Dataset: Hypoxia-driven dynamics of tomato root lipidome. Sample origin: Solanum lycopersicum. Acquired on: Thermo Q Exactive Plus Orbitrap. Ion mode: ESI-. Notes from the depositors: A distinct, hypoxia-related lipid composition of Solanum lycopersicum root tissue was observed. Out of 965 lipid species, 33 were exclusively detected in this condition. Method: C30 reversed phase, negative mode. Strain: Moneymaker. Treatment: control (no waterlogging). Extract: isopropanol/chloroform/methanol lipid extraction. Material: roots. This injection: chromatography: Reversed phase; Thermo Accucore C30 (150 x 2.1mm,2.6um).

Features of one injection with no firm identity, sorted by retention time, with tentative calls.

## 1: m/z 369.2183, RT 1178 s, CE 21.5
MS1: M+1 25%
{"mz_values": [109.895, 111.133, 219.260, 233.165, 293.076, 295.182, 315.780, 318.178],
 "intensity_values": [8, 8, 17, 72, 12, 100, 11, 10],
 "annotation": ["", "", "", "C14H21N2O-", "", "C19H23N2O- (loss of C3H6O2)", "", ""]}
Interpretation: Tentative composition C22H29N2O3-. A better scan would help confirm this.

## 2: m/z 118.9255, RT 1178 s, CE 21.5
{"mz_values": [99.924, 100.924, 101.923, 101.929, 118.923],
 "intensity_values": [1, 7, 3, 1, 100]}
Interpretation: Likely inorganic or metal-containing ion. The spectrum may be mixed.

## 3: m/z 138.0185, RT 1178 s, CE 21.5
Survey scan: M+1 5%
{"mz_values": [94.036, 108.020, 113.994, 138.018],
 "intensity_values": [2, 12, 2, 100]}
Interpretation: Likely inorganic or metal-containing ion. A better scan would help confirm this.

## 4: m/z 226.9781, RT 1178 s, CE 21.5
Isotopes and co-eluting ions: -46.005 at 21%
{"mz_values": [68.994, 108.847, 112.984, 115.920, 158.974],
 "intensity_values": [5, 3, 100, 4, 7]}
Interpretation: Likely inorganic or metal-containing ion. A better scan would help confirm this.

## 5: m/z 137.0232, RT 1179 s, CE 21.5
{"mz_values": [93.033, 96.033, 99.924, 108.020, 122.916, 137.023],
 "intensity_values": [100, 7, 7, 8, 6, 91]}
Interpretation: Precursor loses CO2 to 93.033. The spectrum may be mixed.

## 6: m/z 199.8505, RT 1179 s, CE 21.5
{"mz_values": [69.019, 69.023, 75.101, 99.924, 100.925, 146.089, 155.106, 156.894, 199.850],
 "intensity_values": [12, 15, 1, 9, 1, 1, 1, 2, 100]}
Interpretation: Likely inorganic or metal-containing ion. A better scan would help confirm this.

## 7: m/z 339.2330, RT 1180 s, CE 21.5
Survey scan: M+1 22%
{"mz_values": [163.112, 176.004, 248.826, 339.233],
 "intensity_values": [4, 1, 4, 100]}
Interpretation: Tentative composition C23H31O2-.

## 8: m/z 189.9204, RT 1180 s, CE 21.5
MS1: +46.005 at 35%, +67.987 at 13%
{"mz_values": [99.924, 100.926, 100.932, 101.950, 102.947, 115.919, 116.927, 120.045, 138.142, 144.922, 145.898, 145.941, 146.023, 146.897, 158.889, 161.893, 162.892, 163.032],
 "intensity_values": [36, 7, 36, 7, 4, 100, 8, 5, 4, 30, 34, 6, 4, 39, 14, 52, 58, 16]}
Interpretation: Likely inorganic or metal-containing ion.
